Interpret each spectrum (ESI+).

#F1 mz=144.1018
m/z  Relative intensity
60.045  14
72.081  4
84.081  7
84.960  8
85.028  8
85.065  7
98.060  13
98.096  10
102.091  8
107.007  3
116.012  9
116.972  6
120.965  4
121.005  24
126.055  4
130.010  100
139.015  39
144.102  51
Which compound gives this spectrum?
Tentative composition C7H14NO2+. Some main peaks are unassigned, so the spectrum may be mixed. Retention time: 551 s.

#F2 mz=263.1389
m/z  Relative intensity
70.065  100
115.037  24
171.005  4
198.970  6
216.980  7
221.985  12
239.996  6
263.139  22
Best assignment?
[M+H]+ of C14H18N2O3; a weak lead is Prolylyphenylalanine, O=C(O)C(Cc1ccccc1)NC(=O)C1CCCN1 or something close to it. Confidence 0.57. Retention time: 554 s.
Peak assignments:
  263.139 = precursor
  70.065 = C4H8N+ loss of C10H11NO3
Possible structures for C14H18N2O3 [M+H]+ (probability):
  Prolylyphenylalanine, O=C(O)C(Cc1ccccc1)NC(=O)C1CCCN1, p=0.57
  other, p=0.43

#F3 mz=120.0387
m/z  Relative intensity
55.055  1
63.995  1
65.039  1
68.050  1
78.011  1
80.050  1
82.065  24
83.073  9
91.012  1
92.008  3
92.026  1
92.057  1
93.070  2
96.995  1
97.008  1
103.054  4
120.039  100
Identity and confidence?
Losses from the precursor: C2H4 to 92.008. Retention time: 554 s.

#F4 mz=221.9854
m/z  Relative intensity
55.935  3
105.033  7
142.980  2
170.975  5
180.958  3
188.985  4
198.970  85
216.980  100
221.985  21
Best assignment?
Reads as inorganic or metal-containing ion. Confidence 0.65. Retention time: 553 s.

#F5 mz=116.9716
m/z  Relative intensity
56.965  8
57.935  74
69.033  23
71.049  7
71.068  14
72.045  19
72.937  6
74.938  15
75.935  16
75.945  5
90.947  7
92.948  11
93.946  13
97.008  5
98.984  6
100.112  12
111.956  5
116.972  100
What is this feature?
Reads as inorganic or metal-containing ion. Confidence 0.80. Retention time: 541 s.

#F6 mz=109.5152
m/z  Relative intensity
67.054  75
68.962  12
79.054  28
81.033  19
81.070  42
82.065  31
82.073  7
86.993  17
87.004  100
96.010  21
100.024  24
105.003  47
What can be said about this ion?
Not annotated. Retention time: 541 s.

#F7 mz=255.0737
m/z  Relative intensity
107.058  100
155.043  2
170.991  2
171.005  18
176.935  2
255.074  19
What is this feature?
Tentative composition C12H12N2NaO3+. Confidence 0.51. Retention time: 555 s.
Peak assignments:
  255.074 = precursor
  107.058 = C4H8N2Na+ loss of C8H4O3
Possible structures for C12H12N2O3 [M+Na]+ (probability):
  2-(1-cyanopropan-2-ylcarbamoyl)benzoic acid, CC(CC#N)NC(=O)c1ccccc1C(=O)O, p=0.13
  other, p=0.87

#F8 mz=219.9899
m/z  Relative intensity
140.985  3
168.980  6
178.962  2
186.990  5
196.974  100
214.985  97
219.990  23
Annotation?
Reads as inorganic or metal-containing ion. Confidence 0.80. Retention time: 553 s.

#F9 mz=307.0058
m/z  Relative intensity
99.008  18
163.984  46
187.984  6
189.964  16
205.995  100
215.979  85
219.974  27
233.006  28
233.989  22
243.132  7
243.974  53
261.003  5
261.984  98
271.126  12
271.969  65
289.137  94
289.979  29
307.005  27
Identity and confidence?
Reads as inorganic or metal-containing ion. Confidence 0.80. Retention time: 550 s.

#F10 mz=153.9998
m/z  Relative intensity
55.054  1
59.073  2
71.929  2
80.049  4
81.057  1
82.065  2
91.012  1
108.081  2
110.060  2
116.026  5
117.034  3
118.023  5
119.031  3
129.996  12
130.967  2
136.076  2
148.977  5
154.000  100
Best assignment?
Losses from the precursor: HCl to 118.023. Retention time: 555 s.

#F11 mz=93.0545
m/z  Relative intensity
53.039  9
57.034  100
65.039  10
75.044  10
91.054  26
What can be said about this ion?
[M+H]+ of C3H8O3, probably Glycerol, OCC(O)CO. Confidence 0.82. Retention time: 556 s.
Peak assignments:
  75.044 = C3H7O2+ loss of H2O
  57.034 = C3H5O+ loss of 2 H2O
Possible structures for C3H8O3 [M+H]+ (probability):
  Glycerol, OCC(O)CO, p=0.82
  other, p=0.18

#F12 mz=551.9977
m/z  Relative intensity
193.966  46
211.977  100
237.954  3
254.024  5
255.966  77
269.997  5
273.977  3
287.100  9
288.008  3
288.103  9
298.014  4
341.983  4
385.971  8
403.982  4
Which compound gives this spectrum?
Reads as inorganic or metal-containing ion. Confidence 0.80. Retention time: 556 s.

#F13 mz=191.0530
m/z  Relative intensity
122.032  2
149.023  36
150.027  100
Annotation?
Tentative composition C10H8NO3+. The selected precursor is its M+1 isotope peak. Retention time: 554 s.

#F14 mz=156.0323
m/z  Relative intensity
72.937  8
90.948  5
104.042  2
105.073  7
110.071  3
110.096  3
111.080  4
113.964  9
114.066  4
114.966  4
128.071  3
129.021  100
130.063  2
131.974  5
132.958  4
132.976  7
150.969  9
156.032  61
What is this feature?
Tentative composition C6H7ClN3+. Confidence 0.71. Retention time: 546 s.
Peak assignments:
  156.032 = precursor
  129.021 = C5H6ClN2+ loss of HCN

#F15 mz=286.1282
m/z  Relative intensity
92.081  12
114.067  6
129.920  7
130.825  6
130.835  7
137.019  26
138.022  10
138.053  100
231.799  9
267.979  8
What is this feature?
Tentative composition C13H20NO6+. Confidence 0.51. Retention time: 555 s.

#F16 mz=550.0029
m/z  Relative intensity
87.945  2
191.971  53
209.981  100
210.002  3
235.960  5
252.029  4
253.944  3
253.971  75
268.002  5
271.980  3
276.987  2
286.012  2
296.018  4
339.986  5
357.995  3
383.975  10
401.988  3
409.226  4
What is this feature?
Reads as inorganic or metal-containing ion. Confidence 0.65. Retention time: 554 s.

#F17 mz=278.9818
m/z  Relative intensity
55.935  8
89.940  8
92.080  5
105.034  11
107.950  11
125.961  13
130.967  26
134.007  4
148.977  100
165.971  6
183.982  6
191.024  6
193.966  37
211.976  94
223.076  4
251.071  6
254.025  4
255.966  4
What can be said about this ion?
Reads as inorganic or metal-containing ion. Confidence 0.80. Retention time: 555 s.

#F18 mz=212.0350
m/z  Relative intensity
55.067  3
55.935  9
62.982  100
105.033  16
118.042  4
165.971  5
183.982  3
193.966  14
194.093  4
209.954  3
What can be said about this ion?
Reads as inorganic or metal-containing ion. Confidence 0.65. Retention time: 554 s.

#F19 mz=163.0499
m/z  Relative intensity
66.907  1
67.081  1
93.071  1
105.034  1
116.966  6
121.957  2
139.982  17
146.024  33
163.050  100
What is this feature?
Tentatively Benzoyleneurea, Oc1nc(O)c2ccccc2n1 (C8H6N2O2, [M+H]+). Class: Diazanaphthalenes. Confidence 0.67. Retention time: 543 s.
Peak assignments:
  163.050 = precursor
  105.034 = C7H5O+ loss of CH2N2O
Possible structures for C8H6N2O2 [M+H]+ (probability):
  Benzoyleneurea, Oc1nc(O)c2ccccc2n1, p=0.67
  other, p=0.33

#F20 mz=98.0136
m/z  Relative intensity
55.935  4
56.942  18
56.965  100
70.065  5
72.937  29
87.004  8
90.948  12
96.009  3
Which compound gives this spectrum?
Reads as inorganic or metal-containing ion. Confidence 0.80. Retention time: 543 s.

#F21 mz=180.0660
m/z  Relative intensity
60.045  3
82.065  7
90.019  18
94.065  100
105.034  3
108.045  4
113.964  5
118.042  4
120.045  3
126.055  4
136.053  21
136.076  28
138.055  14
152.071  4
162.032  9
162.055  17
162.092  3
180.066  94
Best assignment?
[M+H]+ of C9H9NO3, probably 4-Acetamidobenzoic acid, CC(=O)Nc1ccc(C(=O)O)cc1. Confidence 0.71. Retention time: 558 s.
Peak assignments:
  180.066 = precursor
  162.055 = C9H8NO2+ loss of H2O
  138.055 = C7H8NO2+ loss of C2H2O
  136.076 = C8H10NO+ loss of CO2
  136.053 = C8H8O2+•
  126.055 = C6H8NO2+ loss of C3H2O
  94.065 = C6H8N+ loss of C3H2O3
  90.019 = C2H4NO3+ loss of C7H6
  82.065 = C5H8N+ loss of C4H2O3
Possible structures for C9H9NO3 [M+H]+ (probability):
  4-Acetamidobenzoic acid, CC(=O)Nc1ccc(C(=O)O)cc1, p=0.71
  other, p=0.29

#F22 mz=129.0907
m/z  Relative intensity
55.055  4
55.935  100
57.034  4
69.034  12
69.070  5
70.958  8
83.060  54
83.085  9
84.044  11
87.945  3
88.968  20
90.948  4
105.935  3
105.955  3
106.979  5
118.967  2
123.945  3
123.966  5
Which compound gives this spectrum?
Composition C7H13O2+; not identified further. Some main peaks are unassigned, so the spectrum may be mixed. Retention time: 558 s.

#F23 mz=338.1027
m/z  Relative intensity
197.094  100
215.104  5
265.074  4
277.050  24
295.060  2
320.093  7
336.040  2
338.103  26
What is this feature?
Candidate ion formulas, none certain: C14H21NNaO5S+ 0.23. Retention time: 546 s.

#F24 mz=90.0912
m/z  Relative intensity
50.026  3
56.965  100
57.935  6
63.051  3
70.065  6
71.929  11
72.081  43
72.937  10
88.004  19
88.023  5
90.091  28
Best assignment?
Tentative composition C4H12NO+. May be an in-source fragment. Some main peaks are unassigned, so the spectrum may be mixed. Retention time: 542 s.

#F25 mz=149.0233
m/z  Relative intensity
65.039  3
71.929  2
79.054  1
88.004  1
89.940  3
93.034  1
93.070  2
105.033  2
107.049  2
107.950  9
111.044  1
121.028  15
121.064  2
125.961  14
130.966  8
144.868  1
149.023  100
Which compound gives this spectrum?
Reads as inorganic or metal-containing ion. Confidence 0.80. Retention time: 547 s.

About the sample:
Species: Homo sapiens
Material: serum (reference material SRM 909c)
Method: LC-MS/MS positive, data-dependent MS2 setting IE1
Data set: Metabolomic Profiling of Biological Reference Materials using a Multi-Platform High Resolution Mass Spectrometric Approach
